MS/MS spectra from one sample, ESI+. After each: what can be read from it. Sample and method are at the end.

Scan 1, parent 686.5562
tall, >50%: m/z 668.5432 [C39H74NO7+ loss of H2O]; 686.5560 [C39H76NO8+ precursor]
medium, 15-50%: m/z 506.4916 [C33H64NO2+]; 250.2535 [C17H32N+]
short, <15%: m/z 488.4828 [C33H62NO+]; 524.5023 [C33H66NO3+]; 264.2683 [C18H34N+]
Tentatively the lipid HexCer 33:1;O2 (C39H75NO8, [M+H]+). tR 352 s.

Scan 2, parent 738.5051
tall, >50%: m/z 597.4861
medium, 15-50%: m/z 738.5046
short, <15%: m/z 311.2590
The ion is C41H73NO8P+. tR 355 s.

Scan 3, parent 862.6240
tall, >50%: m/z 844.6132 [C46H86NO12+ loss of H2O]; 520.5074 [C34H66NO2+]; 862.6204 [C46H88NO13+ precursor]
medium, 15-50%: m/z 264.2695 [C18H34N+]
short, <15%: m/z 538.5181 [C34H68NO3+]; 804.5531 [C42H78NO13+ loss of C4H10]; 502.4970 [C34H64NO+]; 802.5453; 682.5586 [C40H76NO7+]; 677.5472
Tentatively the lipid Hex2Cer 34:1;O2 (C46H87NO13, [M+H]+). tR 356 s.

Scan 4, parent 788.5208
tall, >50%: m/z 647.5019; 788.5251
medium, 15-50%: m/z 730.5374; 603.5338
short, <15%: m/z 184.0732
The ion is C45H75NO8P+. tR 363 s.

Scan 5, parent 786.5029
tall, >50%: m/z 786.5010 [C43H74NNaO8P+ precursor]
medium, 15-50%: m/z 645.4815; 184.0728; 743.4604 [C41H69NaO8P+ loss of C2H5N]
short, <15%: m/z 768.5555; 623.4974; 627.5314; 601.5150; 185.0766; 186.0784; 339.2883; 164.0094 [C2H8NNaO4P+]; 645.5613; 603.4960
Ion formula probably C43H74NNaO8P+. Likely class: Glycerophospholipids. tR 369 s.

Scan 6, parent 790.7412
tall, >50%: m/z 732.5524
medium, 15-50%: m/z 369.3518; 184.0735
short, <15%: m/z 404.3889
Ion formula probably C54H96NO2+. Some main peaks are unassigned, so the spectrum may be mixed. tR 369 s.

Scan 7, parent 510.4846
tall, >50%: m/z 492.4775 [C32H62NO2+ loss of H2O]; 236.2370 [C16H30N+]
medium, 15-50%: m/z 264.2690 [C18H34N+]
short, <15%: m/z 510.4858 [C32H64NO3+ precursor]; 254.2490 [C16H32NO+]; 474.4649 [C32H60NO+ loss of 2 H2O]; 224.2380 [C15H30N+]
Tentatively the lipid Cer 32:1;O2 (C32H63NO3, [M+H]+). tR 377 s.

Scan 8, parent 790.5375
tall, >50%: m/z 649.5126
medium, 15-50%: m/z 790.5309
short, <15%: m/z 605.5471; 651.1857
Ion formula probably C45H77NO8P+. tR 386 s.

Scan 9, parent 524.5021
tall, >50%: m/z 250.2532 [C17H32N+]; 506.4931 [C33H64NO2+ loss of H2O]
medium, 15-50%: m/z 524.5030 [C33H66NO3+ precursor]
short, <15%: m/z 488.4826 [C33H62NO+ loss of 2 H2O]; 268.2635 [C17H34NO+]; 238.2530 [C16H32N+]; 264.2684 [C18H34N+]; 476.4813 [C32H62NO+ loss of CH4O2]
Tentatively the lipid Cer 33:1;O2 (C33H65NO3, [M+H]+). tR 395 s.

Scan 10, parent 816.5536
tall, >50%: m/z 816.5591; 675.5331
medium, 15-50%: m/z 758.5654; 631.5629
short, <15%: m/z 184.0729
Ion formula probably C47H79NO8P+. tR 400 s.

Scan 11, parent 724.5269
tall, >50%: m/z 724.5254 [C41H75NO7P+ precursor]
medium, 15-50%: m/z 361.2730 [C23H37O3+]
short, <15%: m/z 583.5077 [C39H67O3+]; 364.2598 [C18H39NO4P+]; 335.2575 [C21H35O3+]; 363.2891 [C23H39O3+]; 390.2744; 362.2444 [C18H37NO4P+]; 484.2770; 706.5060; 458.2615; 279.2679 [C19H35O+]
Tentatively the lipid PE O-36:5 (C41H74NO7P, [M+H]+). tR 401 s.

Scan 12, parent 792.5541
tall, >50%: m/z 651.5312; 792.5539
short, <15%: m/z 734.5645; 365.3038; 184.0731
The ion is C45H79NO8P+. tR 404 s.

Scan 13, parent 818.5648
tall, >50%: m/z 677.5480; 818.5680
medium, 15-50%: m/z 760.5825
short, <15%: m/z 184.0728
The ion is C47H81NO8P+. tR 418 s.

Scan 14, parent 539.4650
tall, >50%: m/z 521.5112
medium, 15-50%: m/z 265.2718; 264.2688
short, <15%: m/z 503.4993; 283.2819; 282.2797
Ion formula probably C33H63O5+. Some main peaks are unassigned, so the spectrum may be mixed. tR 418 s.

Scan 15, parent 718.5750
tall, >50%: m/z 577.5176 [C37H69O4+]
medium, 15-50%: m/z 184.0732 [C5H15NO4P+]
[M+H]+ of PC O-32:1, C40H80NO7P. A better scan would help confirm this. tR 429 s.

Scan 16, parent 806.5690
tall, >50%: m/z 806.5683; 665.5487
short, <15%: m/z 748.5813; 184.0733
The ion is C46H81NO8P+. tR 430 s.

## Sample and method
Sample origin: Homo sapiens
Material: cultured liver cells
Strain: HepG2
Method: positive mode QTOF
Dataset: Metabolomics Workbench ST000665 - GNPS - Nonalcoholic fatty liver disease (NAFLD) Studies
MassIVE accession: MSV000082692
